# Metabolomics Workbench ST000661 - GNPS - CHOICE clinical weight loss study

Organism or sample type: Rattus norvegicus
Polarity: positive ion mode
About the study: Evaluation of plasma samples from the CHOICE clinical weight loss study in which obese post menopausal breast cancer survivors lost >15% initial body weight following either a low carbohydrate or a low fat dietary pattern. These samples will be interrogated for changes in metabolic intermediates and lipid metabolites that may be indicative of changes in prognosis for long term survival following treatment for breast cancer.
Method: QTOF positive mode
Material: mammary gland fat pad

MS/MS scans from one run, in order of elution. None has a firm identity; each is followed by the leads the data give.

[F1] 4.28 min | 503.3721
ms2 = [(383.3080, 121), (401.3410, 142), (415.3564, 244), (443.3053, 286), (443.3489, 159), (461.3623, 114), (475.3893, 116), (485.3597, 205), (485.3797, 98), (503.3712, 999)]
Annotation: Ion formula probably C31H51O5+.

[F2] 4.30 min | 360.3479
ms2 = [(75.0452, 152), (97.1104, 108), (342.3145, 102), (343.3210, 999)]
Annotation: Losses from the precursor: NH3 to 343.3210. Tentative formulas, best first: C21H46NO3+ (score 0.81, explains 80%). Assuming C21H46NO3+: fragment formulas: 343.3210 C21H43O3+, 75.0452 C3H7O2+. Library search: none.

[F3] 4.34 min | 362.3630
ms2 = [(126.0688, 78), (141.0663, 83), (183.1198, 71), (201.1290, 74), (320.9674, 125), (327.2539, 95), (327.3307, 126), (345.2727, 195), (345.3382, 999, "C21H45O3+"), (362.3608, 211, "precursor")]
Annotation: C21H48NO3+; most likely C21H44O3 as [M+NH4]+. No structure assigned. A better scan would help confirm this. Confidence 0.90.

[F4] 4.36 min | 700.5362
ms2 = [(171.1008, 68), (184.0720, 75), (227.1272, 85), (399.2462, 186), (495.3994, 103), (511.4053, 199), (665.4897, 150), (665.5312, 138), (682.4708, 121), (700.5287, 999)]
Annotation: No confident formula. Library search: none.

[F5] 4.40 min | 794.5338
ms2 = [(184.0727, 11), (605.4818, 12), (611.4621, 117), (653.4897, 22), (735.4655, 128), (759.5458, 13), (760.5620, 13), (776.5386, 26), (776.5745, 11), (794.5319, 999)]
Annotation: Ion formula probably C42H78NNaO9P+.

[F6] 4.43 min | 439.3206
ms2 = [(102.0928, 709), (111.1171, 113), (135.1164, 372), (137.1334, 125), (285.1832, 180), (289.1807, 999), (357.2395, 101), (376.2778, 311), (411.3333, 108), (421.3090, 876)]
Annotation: Small ions: 137.1334 C10H17+, 135.1164 C10H15+, 111.1171 C8H15+. No confident formula. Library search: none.

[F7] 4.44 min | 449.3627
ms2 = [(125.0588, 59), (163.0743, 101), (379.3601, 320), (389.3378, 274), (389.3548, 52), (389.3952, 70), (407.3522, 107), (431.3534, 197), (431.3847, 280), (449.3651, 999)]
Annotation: Losses from the precursor: H2O to 431.3534, C2H2O to 407.3522. No confident formula. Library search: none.

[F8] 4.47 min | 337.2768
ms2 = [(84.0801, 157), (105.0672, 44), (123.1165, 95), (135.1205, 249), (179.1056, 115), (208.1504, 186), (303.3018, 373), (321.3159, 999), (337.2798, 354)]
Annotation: Small ions: 123.1165 C9H15+, 84.0801 C5H10N+. No confident formula. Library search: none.
